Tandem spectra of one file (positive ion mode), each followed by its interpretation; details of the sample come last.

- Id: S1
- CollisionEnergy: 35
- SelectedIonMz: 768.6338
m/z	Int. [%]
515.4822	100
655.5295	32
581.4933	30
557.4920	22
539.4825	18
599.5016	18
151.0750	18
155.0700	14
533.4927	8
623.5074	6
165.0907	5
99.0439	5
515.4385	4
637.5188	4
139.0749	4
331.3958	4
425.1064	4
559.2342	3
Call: Best ion formula, uncertain: C45H86NO8+. Observed at 486 s.
Assigned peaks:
- 99.0439: C5H7O2+
- 151.0750: C9H11O2+
- 155.0700: C8H11O3+
- 165.0907: C10H13O2+
- 515.4822: C35H63O2+
- 533.4927: C35H65O3+
- 637.5188: C42H69O4+ (loss of C3H17NO4)
- 655.5295: C42H71O5+ (loss of C3H15NO3)

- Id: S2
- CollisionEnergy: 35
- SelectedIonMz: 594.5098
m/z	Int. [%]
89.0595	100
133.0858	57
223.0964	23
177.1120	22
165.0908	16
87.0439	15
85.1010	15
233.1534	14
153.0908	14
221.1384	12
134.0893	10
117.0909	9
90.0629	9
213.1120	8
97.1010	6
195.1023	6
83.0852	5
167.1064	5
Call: By mass alone: 117.0909 C6H13O2+, 97.1010 C7H13+, 89.0595 C4H9O2+, 87.0439 C4H7O2+, 85.1010 C6H13+, 83.0852 C6H11+. No confident formula. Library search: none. The spectrum may be mixed. Observed at 486 s.

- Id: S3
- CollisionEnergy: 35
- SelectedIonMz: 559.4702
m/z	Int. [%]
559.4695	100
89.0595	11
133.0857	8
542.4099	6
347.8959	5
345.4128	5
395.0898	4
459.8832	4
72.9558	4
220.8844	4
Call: Composition C34H64NaO4+; not identified further. This ion alone may not settle the call. Observed at 491 s.

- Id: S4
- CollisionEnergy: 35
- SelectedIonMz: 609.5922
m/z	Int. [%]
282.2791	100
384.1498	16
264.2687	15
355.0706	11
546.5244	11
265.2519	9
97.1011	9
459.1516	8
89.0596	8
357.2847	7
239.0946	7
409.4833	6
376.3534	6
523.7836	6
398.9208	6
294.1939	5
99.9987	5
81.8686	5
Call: Candidate ion formulas, none certain: C38H77N2O3+, score 0.51. The first would be C38H76N2O3 as [M+H]+. Under C38H77N2O3+: peaks explained: 546.5244 C36H68NO2+, 282.2791 C18H36NO+, 265.2519 C18H33O+, 264.2687 C18H34N+, 97.1011 C7H13+. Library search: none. Observed at 486 s.

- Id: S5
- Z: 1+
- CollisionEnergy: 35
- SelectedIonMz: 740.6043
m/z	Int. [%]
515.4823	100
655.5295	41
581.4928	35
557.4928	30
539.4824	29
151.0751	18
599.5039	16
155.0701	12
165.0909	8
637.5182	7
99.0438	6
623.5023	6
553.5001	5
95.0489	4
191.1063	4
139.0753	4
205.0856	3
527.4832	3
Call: Best ion formula, uncertain: C43H82NO8+. Observed at 487 s.
Assigned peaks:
- 95.0489: C6H7O+
- 99.0438: C5H7O2+
- 151.0751: C9H11O2+
- 155.0701: C8H11O3+
- 165.0909: C10H13O2+
- 515.4823: C35H63O2+
- 623.5023: C41H67O4+ (loss of C2H15NO4)
- 637.5182: C42H69O4+ (loss of CH13NO4)
- 655.5295: C42H71O5+ (loss of CH11NO3)

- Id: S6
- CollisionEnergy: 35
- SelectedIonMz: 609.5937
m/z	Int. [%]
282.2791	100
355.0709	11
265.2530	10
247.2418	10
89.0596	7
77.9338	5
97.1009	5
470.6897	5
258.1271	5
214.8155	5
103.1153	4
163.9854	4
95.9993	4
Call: Candidate ion formulas, none certain: C38H77N2O3+, score 0.68. The first would be C38H76N2O3 as [M+H]+. Under C38H77N2O3+: fragments: 282.2791 C18H36NO+, 265.2530 C18H33O+, 247.2418 C18H31+, 97.1009 C7H13+. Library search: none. Observed at 491 s.

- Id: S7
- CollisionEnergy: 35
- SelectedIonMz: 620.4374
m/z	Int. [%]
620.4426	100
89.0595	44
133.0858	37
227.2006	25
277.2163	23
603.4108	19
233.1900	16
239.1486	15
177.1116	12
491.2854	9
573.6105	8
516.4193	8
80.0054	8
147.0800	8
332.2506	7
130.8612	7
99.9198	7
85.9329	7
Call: Mass differences fit NH3 to 603.4108. By mass alone: 89.0595 C4H9O2+. No confident formula. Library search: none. Observed at 493 s.

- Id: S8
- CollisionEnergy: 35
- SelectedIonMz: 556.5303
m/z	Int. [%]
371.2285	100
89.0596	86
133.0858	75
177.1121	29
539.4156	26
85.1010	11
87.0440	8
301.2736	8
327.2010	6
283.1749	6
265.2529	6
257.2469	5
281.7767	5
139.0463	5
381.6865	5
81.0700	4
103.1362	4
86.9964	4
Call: Best ion formula, uncertain: C34H70NO4+. The spectrum may be mixed. Observed at 488 s.
Assigned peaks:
- 81.0700: C6H9+
- 85.1010: C6H13+
- 87.0440: C4H7O2+
- 257.2469: C16H33O2+
- 265.2529: C18H33O+
- 301.2736: C18H37O3+

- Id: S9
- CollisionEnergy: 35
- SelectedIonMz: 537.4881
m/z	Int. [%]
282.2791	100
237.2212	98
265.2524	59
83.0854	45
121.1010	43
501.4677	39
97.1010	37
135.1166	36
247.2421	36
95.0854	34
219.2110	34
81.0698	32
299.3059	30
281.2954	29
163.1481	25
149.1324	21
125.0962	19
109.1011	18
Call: Composition C34H65O4+; not identified further. Observed at 491 s.
Assigned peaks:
- 81.0698: C6H9+
- 83.0854: C6H11+
- 95.0854: C7H11+
- 97.1010: C7H13+
- 109.1011: C8H13+
- 121.1010: C9H13+
- 125.0962: C8H13O+
- 135.1166: C10H15+
- 149.1324: C11H17+
- 163.1481: C12H19+
- 219.2110: C16H27+
- 237.2212: C16H29O+
- 247.2421: C18H31+
- 265.2524: C18H33O+
- 501.4677: C34H61O2+ (loss of 2 H2O)

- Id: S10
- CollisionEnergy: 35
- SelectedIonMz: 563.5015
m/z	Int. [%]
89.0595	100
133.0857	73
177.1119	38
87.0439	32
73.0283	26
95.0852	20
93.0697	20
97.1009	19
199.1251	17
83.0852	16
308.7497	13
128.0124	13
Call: Best ion formula, uncertain: C36H67O4+. The spectrum may be mixed. Observed at 493 s.
Assigned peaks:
- 73.0283: C3H5O2+
- 83.0852: C6H11+
- 87.0439: C4H7O2+
- 93.0697: C7H9+
- 95.0852: C7H11+
- 97.1009: C7H13+

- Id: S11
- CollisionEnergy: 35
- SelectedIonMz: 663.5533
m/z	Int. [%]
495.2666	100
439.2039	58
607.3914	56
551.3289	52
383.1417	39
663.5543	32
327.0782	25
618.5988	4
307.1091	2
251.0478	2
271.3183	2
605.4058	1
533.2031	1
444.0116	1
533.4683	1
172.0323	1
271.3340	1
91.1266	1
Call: Best ion formula, uncertain: C39H76NaO6+. This ion alone may not settle the call. Much of the strong signal is not assigned to this ion. The spectrum may be mixed. Observed at 489 s.

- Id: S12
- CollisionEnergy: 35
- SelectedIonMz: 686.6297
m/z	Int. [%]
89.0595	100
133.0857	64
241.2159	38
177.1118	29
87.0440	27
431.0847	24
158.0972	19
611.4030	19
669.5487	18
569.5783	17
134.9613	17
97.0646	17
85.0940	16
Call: By mass alone: 97.0646 C6H9O+, 89.0595 C4H9O2+, 87.0440 C4H7O2+. No confident formula. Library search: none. The spectrum may be mixed. Observed at 493 s.

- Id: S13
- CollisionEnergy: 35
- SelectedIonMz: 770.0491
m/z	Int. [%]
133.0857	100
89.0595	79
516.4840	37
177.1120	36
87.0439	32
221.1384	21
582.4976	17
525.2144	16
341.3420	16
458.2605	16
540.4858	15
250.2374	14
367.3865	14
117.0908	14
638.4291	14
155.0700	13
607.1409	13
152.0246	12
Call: By mass alone: 155.0700 C8H11O3+, 117.0908 C6H13O2+, 89.0595 C4H9O2+, 87.0439 C4H7O2+. No confident formula. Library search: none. The spectrum may be mixed. Observed at 487 s.

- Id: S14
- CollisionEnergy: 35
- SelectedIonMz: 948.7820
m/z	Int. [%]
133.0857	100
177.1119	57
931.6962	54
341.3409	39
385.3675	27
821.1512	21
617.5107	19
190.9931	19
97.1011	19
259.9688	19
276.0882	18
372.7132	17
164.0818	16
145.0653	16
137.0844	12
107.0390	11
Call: Best ion formula, uncertain: C57H104NO9+. The spectrum may be mixed. Observed at 491 s.

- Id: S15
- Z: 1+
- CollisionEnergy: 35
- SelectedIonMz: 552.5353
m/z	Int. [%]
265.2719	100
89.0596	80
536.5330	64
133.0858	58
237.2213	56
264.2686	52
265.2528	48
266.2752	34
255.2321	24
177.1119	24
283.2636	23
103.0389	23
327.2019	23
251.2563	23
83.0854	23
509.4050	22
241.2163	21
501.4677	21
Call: Composition C35H70NO3+; not identified further. A better scan would help confirm this. Observed at 491 s.
Assigned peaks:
- 83.0854: C6H11+
- 103.0389: C4H7O3+
- 237.2213: C16H29O+
- 241.2163: C15H29O2+
- 255.2321: C16H31O2+
- 264.2686: C18H34N+
- 265.2528: C18H33O+
- 283.2636: C18H35O2+

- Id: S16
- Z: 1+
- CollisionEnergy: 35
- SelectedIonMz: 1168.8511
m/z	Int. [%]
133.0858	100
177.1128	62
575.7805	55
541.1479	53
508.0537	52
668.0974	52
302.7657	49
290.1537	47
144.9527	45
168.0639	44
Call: Best ion formula, uncertain: C58H122NO21+. Observed at 487 s.

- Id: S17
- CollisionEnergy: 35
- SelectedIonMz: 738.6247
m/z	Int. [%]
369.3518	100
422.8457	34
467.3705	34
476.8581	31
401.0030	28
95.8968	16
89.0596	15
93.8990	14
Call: Best ion formula, uncertain: C44H84NO7+. Observed at 490 s.
Assigned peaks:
- 369.3518: C27H45+
- 467.3705: C28H51O5+

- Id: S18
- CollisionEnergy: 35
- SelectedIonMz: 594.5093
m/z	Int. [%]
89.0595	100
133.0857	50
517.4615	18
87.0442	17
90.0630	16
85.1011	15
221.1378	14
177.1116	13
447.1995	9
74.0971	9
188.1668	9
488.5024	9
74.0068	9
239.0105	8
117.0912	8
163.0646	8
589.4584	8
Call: By mass alone: 117.0912 C6H13O2+, 89.0595 C4H9O2+, 87.0442 C4H7O2+, 85.1011 C6H13+. No confident formula. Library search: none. The spectrum may be mixed. Observed at 489 s.

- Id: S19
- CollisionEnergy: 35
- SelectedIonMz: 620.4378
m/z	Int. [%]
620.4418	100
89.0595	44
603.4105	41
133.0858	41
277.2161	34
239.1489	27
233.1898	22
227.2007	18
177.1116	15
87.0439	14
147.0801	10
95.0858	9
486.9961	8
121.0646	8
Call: Mass differences fit NH3 to 603.4105. By mass alone: 121.0646 C8H9O+, 95.0858 C7H11+, 89.0595 C4H9O2+, 87.0439 C4H7O2+. No confident formula. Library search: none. Observed at 490 s.

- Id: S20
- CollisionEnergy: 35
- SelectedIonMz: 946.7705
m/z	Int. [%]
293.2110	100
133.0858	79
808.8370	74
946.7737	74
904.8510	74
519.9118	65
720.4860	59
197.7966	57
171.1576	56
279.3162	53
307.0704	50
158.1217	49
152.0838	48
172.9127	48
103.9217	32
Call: Best ion formula, uncertain: C57H104NO9+. A better scan would help confirm this. Much of the strong signal is not assigned to this ion. The spectrum may be mixed. Observed at 487 s.

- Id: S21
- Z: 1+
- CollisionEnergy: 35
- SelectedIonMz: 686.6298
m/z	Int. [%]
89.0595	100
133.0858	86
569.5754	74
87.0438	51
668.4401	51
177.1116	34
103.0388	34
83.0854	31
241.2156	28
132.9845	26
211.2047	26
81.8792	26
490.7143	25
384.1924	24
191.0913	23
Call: By mass alone: 103.0388 C4H7O3+, 89.0595 C4H9O2+, 87.0438 C4H7O2+, 83.0854 C6H11+. No confident formula. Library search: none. Observed at 489 s.

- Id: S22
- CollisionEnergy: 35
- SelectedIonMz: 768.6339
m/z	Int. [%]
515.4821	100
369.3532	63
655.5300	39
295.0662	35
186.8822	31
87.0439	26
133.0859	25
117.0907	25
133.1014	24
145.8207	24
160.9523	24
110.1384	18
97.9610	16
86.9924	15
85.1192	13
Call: Best ion formula, uncertain: C45H86NO8+. Observed at 489 s.
Assigned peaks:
- 87.0439: C4H7O2+
- 117.0907: C6H13O2+
- 515.4821: C35H63O2+
- 655.5300: C42H71O5+ (loss of C3H15NO3)

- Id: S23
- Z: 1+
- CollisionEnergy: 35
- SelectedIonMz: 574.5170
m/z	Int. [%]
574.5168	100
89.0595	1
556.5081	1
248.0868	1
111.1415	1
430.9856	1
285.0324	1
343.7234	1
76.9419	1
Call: Composition C35H69NNaO3+; not identified further. This ion alone may not settle the call. Observed at 492 s.

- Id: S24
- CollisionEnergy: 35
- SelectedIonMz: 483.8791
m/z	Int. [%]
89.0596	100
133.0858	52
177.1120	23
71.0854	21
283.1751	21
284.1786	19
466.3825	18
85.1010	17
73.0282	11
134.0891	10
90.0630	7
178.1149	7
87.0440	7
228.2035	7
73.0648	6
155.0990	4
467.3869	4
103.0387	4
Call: By mass alone: 89.0596 C4H9O2+, 87.0440 C4H7O2+, 85.1010 C6H13+, 73.0648 C4H9O+, 73.0282 C3H5O2+, 71.0854 C5H11+. No confident formula. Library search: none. The spectrum may be mixed. Observed at 488 s.

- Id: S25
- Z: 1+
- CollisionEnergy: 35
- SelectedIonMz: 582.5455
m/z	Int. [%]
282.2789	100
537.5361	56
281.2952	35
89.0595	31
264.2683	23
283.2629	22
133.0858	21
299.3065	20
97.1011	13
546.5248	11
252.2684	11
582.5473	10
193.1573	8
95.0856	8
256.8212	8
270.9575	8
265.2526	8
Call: Best ion formula, uncertain: C36H72NO4+. Observed at 490 s.
Assigned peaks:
- 95.0856: C7H11+
- 97.1011: C7H13+
- 252.2684: C17H34N+
- 264.2683: C18H34N+
- 265.2526: C18H33O+
- 282.2789: C18H36NO+
- 283.2629: C18H35O2+
- 546.5248: C36H68NO2+ (loss of 2 H2O)
- 582.5473: precursor

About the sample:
Organism or sample type: Homo sapiens
Acquired on: Obitrap ID-X Tribrid
Decomposition stage: Skeletonised
Time: 834 days post-mortem
Method: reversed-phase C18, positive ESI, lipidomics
Clinical group: deceased body donor
Material: tibial bone
Study: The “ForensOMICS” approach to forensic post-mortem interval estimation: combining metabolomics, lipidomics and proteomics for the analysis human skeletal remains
